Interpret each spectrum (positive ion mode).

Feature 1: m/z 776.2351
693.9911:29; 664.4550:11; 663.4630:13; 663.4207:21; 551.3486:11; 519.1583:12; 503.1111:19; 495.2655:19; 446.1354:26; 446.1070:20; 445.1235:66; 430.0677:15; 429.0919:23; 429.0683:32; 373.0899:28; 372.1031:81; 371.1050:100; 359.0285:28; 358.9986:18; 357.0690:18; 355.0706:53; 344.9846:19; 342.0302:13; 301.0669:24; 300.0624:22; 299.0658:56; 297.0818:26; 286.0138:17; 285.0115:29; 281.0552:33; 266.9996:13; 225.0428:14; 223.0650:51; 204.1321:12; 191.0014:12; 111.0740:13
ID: Reads as siloxane background ion. This scan alone may not settle the call. tR 9.1 min.

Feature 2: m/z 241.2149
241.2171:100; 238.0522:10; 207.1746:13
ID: Tentative composition C15H29O2+. This scan alone may not settle the call. tR 5.9 min.
Fragment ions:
  m/z 207.1746 C14H23O+ loss of CH6O
  m/z 241.2171 C15H29O2+ precursor
Possible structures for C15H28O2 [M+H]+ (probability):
  Isobutyl 10-undecenoate, C=CCCCCCCCCC(=O)OCC(C)C: 31%
  Cyclopentadecanolide, O=C1CCCCCCCCCCCCCCO1: 4%
  none of these: 65%

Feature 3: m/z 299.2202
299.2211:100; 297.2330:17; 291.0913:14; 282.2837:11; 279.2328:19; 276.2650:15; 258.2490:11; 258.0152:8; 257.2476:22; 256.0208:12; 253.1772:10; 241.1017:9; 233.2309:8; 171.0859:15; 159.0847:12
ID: Tentative composition C15H32NaO4+. Another ion of the same compound would help confirm this. Much of the strong signal is not assigned to this ion. tR 5.5 min.

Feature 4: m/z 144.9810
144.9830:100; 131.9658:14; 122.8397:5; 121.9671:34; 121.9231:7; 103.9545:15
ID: Probably not a sample metabolite as such: iron adduct ion, FeC3H7NO2+. This scan alone may not settle the call. tR 6.5 min.

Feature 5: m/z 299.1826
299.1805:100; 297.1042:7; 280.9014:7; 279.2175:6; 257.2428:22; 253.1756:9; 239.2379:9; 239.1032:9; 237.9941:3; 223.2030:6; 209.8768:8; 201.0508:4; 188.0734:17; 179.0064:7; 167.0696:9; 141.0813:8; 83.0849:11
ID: Precursor loses CH2O2 to 253.1756. Low-mass fragments fit 83.0849 C6H11+. tR 5.4 min.

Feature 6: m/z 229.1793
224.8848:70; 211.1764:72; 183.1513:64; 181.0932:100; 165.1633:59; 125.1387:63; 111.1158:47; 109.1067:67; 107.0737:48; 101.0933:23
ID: Precursor loses CH2O2 + H2O to 165.1633. Low-mass fragments fit 111.1158 C8H15+. tR 4.8 min.

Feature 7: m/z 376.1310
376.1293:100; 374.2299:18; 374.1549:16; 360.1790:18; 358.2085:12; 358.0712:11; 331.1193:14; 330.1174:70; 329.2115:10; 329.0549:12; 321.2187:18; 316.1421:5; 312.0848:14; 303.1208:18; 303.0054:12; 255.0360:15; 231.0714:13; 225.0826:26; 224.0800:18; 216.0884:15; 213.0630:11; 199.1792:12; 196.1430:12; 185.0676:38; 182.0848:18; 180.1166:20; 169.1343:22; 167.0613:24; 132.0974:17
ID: Ranked ion formulas (unconfirmed): C18H22N3O4S+ 0.31. tR 4.5 min.

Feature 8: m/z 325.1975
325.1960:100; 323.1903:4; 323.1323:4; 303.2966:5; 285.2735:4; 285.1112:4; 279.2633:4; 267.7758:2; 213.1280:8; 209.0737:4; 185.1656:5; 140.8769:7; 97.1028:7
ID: Composition C16H30NaO5+; not identified further. Another ion of the same compound would help confirm this. tR 6.8 min.

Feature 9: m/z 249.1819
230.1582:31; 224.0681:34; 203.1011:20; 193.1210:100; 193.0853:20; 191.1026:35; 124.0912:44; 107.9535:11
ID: Tentative composition C16H25O2+. This scan alone may not settle the call. tR 6.0 min.

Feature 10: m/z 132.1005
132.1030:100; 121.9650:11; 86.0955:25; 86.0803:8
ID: Likely formula C6H13NO2 ([M+H]+, ion C6H14NO2+). tR 9.8 min.
Fragment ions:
  m/z 86.0955 C5H12N+ loss of CH2O2
  m/z 132.1030 C6H14NO2+ precursor
Possible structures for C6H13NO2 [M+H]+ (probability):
  Isoleucine, CCC(C)C(N)C(=O)O: 30%
  Leucine, CC(C)CC(N)C(=O)O: 4%
  none of these: 66%

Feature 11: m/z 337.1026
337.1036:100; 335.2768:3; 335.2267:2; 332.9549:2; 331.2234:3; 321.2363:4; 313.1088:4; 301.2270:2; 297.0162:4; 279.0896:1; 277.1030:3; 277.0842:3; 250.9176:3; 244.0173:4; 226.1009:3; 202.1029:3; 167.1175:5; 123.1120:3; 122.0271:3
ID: Tentative composition C18H18NaO5+. Another ion of the same compound would help confirm this. tR 5.4 min.

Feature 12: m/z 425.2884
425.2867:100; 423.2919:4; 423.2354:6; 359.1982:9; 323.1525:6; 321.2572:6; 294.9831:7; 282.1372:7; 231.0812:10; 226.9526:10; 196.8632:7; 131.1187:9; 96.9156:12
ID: Tentative composition C22H42NaO6+. Another ion of the same compound would help confirm this. tR 6.9 min.

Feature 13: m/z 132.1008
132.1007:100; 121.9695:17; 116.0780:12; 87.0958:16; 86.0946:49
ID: Likely formula C6H13NO2 ([M+H]+, ion C6H14NO2+). Likely class: Carboxylic acids and derivatives. tR 7.6 min.
Fragment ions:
  m/z 86.0946 C5H12N+ loss of CH2O2
  m/z 132.1007 C6H14NO2+ precursor
Possible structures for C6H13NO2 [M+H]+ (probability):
  Leucine, CC(C)CC(N)C(=O)O: 34%
  Isoleucine, CCC(C)C(N)C(=O)O: 4%
  none of these: 62%

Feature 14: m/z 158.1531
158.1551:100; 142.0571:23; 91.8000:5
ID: Tentative composition C9H20NO+. This scan alone may not settle the call. tR 8.8 min.

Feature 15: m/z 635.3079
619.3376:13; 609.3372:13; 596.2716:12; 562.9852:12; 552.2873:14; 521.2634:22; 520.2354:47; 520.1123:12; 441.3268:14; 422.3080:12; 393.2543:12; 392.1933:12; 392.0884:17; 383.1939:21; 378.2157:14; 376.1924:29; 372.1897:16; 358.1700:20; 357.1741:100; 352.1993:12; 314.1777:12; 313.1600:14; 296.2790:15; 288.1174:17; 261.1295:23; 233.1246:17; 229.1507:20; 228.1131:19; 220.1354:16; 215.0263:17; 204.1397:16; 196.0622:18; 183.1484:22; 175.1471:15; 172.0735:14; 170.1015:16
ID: No annotation. tR 4.6 min.

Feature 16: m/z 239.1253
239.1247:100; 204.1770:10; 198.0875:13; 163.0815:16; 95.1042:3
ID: Composition C11H20NaO4+; not identified further. Another ion of the same compound would help confirm this. tR 4.9 min.

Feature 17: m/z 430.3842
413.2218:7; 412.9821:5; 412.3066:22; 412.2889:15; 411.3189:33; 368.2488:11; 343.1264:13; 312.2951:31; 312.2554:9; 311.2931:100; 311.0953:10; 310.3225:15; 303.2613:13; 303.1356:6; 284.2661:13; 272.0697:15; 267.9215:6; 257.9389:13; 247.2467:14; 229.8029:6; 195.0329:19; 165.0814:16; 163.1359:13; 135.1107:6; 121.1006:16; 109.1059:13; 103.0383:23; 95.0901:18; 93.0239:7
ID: Composition C25H52NO4+; not identified further. This scan alone may not settle the call. tR 7.0 min.

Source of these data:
Organism or sample type: Staphylococcus epidermidis
Acquired on: maXis
Sample: setting: healthy human skin isolate; medium: Tryptic Soy Broth; extract: methanol; material: bacterial culture supernatant extract
Study: Staphylococcus healthy skin isolates
